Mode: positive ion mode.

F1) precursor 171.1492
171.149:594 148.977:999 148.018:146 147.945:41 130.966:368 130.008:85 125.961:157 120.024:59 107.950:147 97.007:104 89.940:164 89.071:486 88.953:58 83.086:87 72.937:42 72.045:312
Tentative composition C9H19N2O+. Much of the strong signal is not assigned to this ion. Elutes at 2.7 min.

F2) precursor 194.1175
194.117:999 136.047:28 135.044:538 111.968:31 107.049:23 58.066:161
Likely formula C11H16NO2 ([M]+, ion C11H16NO2+). Confidence 0.88. Elutes at 2.7 min.
Structure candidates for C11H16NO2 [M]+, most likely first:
(4-carboxyphenyl)methyl-trimethylazanium, C[N+](C)(C)Cc1ccc(C(=O)O)cc1: 0.57
(3-carboxyphenyl)methyl-trimethylazanium, C[N+](C)(C)Cc1cccc(C(=O)O)c1: 0.06
none of these: 0.37
Assigned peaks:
58.066: C3H8N+ (C8H8O2 lost)
107.049: C7H7O+ (C4H9NO lost)
135.044: C8H7O2+ (C3H9N lost)
194.117: precursor

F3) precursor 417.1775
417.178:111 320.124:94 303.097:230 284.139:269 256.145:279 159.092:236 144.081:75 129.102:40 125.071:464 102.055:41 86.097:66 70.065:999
Likely O=C(O)CC(NC(=O)C(Cc1c[nH]c2ccccc12)NC(=O)C1CCCN1)C(=O)O or a close isomer (C20H24N4O6, [M+H]+). Class: Peptidomimetics. Confidence 0.71. Elutes at 2.7 min.
Structure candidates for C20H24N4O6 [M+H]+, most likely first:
O=C(O)CC(NC(=O)C(Cc1c[nH]c2ccccc12)NC(=O)C1CCCN1)C(=O)O: 0.71
none of these: 0.29
Assigned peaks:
70.065: C4H8N+
86.097: C5H12N+
102.055: C4H8NO2+
125.071: C6H9N2O+
129.102: C6H13N2O+
144.081: C10H10N+
159.092: C10H11N2+
256.145: C15H18N3O+ (C5H7NO5 lost)
284.139: C16H18N3O2+ (C4H7NO4 lost)
303.097: C15H15N2O5+ (C5H10N2O lost)
320.124: C15H18N3O5+ (C5H7NO lost)
417.178: precursor

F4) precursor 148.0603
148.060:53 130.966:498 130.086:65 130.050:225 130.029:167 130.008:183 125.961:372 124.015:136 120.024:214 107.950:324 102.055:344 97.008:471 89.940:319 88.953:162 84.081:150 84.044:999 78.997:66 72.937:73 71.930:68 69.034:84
Likely glutamic acid, NC(CCC(=O)O)C(=O)O or a close isomer (C5H9NO4, [M+H]+). Much of the strong signal is not assigned to this ion. Elutes at 2.8 min.

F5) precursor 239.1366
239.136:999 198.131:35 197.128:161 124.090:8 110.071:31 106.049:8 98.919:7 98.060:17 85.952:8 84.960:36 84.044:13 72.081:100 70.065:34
Tentative composition C10H20N2NaO3+. This ion alone may not settle the call. Confidence 0.79. Elutes at 2.8 min.
Assigned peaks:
70.065: C4H8N+ (C6H12NNaO3 lost)
72.081: C4H10N+ (C6H10NNaO3 lost)
84.044: C4H6NO+ (C6H14NNaO2 lost)
98.060: C5H8NO+ (C5H12NNaO2 lost)
106.049: C3H8NO3+ (C7H12NNa lost)
197.128: C10H17N2O2+ (H3NaO lost)
239.136: precursor

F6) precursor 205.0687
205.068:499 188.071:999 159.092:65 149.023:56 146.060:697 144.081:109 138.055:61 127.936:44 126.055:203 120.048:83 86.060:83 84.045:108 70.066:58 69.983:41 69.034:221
Tentative composition C6H14NaO6+. Much of the strong signal is not assigned to this ion. Elutes at 2.8 min.

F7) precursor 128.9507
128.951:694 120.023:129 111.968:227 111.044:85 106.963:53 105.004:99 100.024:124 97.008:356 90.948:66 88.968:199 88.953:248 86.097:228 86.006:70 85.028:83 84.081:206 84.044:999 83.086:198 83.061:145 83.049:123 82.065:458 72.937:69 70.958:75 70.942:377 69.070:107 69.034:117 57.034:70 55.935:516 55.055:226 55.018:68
Reads as inorganic or metal-containing ion. This scan alone may not settle the call. Confidence 0.78. Elutes at 2.8 min.

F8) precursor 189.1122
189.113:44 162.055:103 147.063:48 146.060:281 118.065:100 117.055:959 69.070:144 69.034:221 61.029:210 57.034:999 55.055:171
Likely formula C9H16O4 ([M+H]+, ion C9H17O4+). Confidence 0.85. Elutes at 2.8 min.
Structure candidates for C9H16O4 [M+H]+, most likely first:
(2-ethyl-2-methyl-1,3-dioxolan-4-yl)methyl acetate, CCC1(C)OCC(COC(C)=O)O1: 0.15
(5,6-dimethyl-1,4-dioxan-2-yl)methyl acetate, CC(=O)OCC1COC(C)C(C)O1: 0.03
none of these: 0.82
Assigned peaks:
55.055: C4H7+ (C5H10O4 lost)
57.034: C3H5O+ (C6H12O3 lost)
61.029: C2H5O2+ (C7H12O2 lost)
69.034: C4H5O+ (C5H12O3 lost)
69.070: C5H9+ (C4H8O4 lost)
117.055: C5H9O3+ (C4H8O lost)
189.113: precursor

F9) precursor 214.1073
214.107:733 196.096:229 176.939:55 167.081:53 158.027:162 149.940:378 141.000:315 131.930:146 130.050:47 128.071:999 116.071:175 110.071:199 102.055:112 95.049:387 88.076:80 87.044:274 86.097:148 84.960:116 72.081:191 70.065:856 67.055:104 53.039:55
[M+H]+ of C10H15NO4; a weak lead is 2-[[(2E,4E)-hexa-2,4-dienoyl]amino]-3-hydroxybutanoic acid, CC=CC=CC(=O)NC(C(=O)O)C(C)O or something close to it. Confidence 0.50. Elutes at 2.8 min.
Structure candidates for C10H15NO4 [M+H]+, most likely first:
2-[[(2E,4E)-hexa-2,4-dienoyl]amino]-3-hydroxybutanoic acid, CC=CC=CC(=O)NC(C(=O)O)C(C)O: 0.44
2-(hexa-2,4-dienoylamino)-4-hydroxybutanoic acid, CC=CC=CC(=O)NC(CCO)C(=O)O: 0.06
none of these: 0.50
Assigned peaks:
53.039: C4H5+ (C6H11NO4 lost)
67.055: C5H7+ (C5H9NO4 lost)
70.065: C4H8N+ (C6H8O4 lost)
72.081: C4H10N+ (C6H6O4 lost)
86.097: C5H12N+ (C5H4O4 lost)
87.044: C4H7O2+ (C6H9NO2 lost)
88.076: C4H10NO+ (C6H6O3 lost)
95.049: C6H7O+ (C4H9NO3 lost)
102.055: C4H8NO2+ (C6H8O2 lost)
116.071: C5H10NO2+ (C5H6O2 lost)
128.071: C6H10NO2+ (C4H6O2 lost)
130.050: C5H8NO3+ (C5H8O lost)
196.096: C10H14NO3+ (H2O lost)
214.107: precursor

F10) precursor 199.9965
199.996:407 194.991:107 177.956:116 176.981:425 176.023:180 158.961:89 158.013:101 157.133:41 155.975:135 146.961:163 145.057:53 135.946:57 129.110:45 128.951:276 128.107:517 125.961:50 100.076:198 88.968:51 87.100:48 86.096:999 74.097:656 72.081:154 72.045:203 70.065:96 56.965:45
Reads as inorganic or metal-containing ion. This scan alone may not settle the call. Confidence 0.78. Elutes at 2.8 min.

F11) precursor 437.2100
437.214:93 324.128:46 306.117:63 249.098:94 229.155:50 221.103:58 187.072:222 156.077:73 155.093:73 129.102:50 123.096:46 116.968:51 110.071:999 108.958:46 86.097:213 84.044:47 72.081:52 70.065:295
By mass alone: 156.077 C6H10N3O2+, 155.093 C6H11N4O+, 110.071 C5H8N3+, 86.097 C5H12N+, 72.081 C4H10N+, 70.065 C4H8N+. Often a marker: 110.071 (histidine immonium), 86.097 (leucine or isoleucine immonium), 70.065 (proline immonium); isomers are possible. Elutes at 2.9 min.

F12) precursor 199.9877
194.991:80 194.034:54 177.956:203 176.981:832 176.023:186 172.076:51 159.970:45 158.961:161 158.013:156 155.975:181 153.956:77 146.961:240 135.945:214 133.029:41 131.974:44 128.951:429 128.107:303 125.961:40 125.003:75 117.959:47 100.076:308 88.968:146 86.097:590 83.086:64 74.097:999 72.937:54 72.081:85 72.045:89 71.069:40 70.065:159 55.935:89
Reads as inorganic or metal-containing ion. This scan alone may not settle the call. Confidence 0.78. Elutes at 2.9 min.

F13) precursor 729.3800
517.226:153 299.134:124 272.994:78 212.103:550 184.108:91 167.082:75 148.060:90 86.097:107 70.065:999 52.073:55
Likely formula C31H52N8O12 ([M+H]+, ion C31H53N8O12+). Confidence 0.85. Elutes at 2.9 min.
Assigned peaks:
70.065: C4H8N+
86.097: C5H12N+
148.060: C5H10NO4+
167.082: C8H11N2O2+
184.108: C8H14N3O2+
212.103: C9H14N3O3+

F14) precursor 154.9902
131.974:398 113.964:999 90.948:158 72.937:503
Reads as inorganic or metal-containing ion. Confidence 0.80. Elutes at 3.0 min.

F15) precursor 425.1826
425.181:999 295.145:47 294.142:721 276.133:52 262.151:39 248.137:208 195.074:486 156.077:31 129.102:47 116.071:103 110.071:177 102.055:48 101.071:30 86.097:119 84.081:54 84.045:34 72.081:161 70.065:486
Likely formula C17H30N4O5S ([M+Na]+, ion C17H30N4NaO5S+). Confidence 0.78. Elutes at 3.0 min.
Structure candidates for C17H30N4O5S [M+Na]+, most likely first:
CSCCC(NC(=O)C(NC(=O)C1CCCN1C(=O)CN)C(C)C)C(=O)O (in silico): 0.08
CSCCC(NC(=O)C(NC(=O)CNC(=O)C1CCCN1)C(C)C)C(=O)O (in silico): 0.03
none of these: 0.89
Assigned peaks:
70.065: C4H8N+
72.081: C4H10N+
84.045: C4H6NO+
84.081: C5H10N+
86.097: C5H12N+
101.071: C4H9N2O+
102.055: C4H8NO2+
110.071: C5H8N3+
116.071: C5H10NO2+
129.102: C6H13N2O+
156.077: C6H10N3O2+
195.074: C7H12N2NaO3+
248.137: C11H19N3NaO2+ (C6H11NO3S lost)
276.133: C12H19N3NaO3+ (C5H11NO2S lost)
294.142: C12H21N3NaO4+ (C5H9NOS lost)
425.181: precursor

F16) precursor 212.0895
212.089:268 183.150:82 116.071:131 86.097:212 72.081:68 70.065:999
Likely formula C8H15NO4 ([M+Na]+, ion C8H15NNaO4+). This ion alone may not settle the call. Confidence 0.79. Elutes at 3.1 min.
Assigned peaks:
70.065: C4H8N+ (C4H7NaO4 lost)
72.081: C4H10N+ (C4H5NaO4 lost)
86.097: C5H12N+ (C3H3NaO4 lost)
116.071: C5H10NO2+ (C3H5NaO2 lost)
212.089: precursor

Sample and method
Organism or sample type: Escherichia coli
Mass spectrometer: Q Exactive
Preparation in this study: Cultures extracted with solvent; analysed by C18 reversed-phase UHPLC on a Thermo Q Exactive in positive mode.
Method: C18 RP-UHPLC positive, Q Exactive
Study: cheese cultures - Jan 2018
MassIVE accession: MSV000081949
